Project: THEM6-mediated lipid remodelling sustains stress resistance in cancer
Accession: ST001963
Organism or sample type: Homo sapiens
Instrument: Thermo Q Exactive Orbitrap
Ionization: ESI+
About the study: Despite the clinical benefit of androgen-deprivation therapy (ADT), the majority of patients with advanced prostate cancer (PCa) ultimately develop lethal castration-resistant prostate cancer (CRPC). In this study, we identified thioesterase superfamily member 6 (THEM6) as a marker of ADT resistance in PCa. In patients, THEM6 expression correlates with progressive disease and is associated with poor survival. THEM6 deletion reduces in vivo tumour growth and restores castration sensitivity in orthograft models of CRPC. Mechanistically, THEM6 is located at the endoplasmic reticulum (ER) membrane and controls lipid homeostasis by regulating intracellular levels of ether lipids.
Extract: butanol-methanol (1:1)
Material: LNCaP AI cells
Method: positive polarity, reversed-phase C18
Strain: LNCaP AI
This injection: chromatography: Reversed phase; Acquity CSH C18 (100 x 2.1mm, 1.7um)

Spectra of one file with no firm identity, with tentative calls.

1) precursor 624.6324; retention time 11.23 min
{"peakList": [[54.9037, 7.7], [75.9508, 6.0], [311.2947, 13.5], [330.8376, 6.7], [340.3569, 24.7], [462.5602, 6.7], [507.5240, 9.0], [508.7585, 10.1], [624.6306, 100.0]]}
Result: Reads as inorganic or metal-containing ion.

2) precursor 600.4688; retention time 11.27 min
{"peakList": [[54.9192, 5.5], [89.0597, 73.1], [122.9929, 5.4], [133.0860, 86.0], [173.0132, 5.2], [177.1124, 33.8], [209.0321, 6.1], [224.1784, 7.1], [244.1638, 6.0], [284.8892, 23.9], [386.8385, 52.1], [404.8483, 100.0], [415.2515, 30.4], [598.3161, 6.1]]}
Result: Likely Polidocanol, CCCCCCCCCCCCOCCOCCOCCOCCOCCOCCOCCOCCOCCO or a close isomer (C30H62O10, [M+NH4]+).

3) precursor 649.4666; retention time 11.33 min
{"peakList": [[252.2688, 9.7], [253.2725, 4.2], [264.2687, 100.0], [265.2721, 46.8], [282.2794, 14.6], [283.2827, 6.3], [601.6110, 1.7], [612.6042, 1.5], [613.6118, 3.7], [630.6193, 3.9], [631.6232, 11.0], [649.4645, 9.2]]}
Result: Best ion formula, uncertain: C42H64O3P+. The selected precursor is its M+2 isotope peak.

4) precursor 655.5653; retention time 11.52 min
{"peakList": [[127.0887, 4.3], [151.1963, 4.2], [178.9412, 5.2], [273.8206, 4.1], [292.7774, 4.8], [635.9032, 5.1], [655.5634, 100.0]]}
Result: Reads as inorganic or metal-containing ion.

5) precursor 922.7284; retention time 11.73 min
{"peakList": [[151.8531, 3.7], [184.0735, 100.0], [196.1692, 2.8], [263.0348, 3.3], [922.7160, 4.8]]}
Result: Ion C54H101NO8P+, likely [M+H]+ of C54H100NO8P; structure open.

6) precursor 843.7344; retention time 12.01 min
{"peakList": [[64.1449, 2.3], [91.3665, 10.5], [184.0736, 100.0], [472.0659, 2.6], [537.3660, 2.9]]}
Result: Likely the lipid SM 44:1;O2 (C49H99N2O6P, [M+H]+).

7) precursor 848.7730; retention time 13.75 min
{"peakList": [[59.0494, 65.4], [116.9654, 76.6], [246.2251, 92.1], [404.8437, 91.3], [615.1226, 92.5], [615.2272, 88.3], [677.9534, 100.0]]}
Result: Best ion formula, uncertain: C53H102NO6+. Much of the strong signal is not assigned to this ion.

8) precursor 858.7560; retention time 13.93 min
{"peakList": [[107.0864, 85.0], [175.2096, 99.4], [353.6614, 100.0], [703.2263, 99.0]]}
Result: Best ion formula, uncertain: C54H100NO6+. Much of the strong signal is not assigned to this ion.

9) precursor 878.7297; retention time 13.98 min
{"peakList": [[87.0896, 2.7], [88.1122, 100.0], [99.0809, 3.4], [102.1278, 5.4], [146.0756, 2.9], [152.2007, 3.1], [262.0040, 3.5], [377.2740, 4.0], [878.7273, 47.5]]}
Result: Fragments with one fitting formula: 102.1278 C6H16N+, 88.1122 C5H14N+.

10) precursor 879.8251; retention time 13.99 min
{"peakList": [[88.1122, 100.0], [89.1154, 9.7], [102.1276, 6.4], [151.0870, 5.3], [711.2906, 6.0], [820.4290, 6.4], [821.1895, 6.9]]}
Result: Fragments with one fitting formula: 151.0870 C8H11N2O+, 102.1276 C6H16N+, 88.1122 C5H14N+.

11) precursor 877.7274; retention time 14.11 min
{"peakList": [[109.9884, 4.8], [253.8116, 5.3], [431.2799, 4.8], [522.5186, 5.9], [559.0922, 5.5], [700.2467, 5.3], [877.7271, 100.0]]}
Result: The ion is C55H98NaO6+. Another ion of the same compound would help confirm this.

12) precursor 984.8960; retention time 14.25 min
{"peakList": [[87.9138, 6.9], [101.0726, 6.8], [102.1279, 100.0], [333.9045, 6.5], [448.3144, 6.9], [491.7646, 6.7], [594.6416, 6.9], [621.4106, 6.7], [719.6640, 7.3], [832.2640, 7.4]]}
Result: Best ion formula, uncertain: C63H118NO6+.

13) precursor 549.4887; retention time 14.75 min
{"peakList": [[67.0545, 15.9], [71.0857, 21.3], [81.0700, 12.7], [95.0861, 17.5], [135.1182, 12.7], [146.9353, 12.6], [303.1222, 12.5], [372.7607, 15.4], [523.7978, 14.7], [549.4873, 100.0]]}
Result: Best ion formula, uncertain: C35H65O4+.
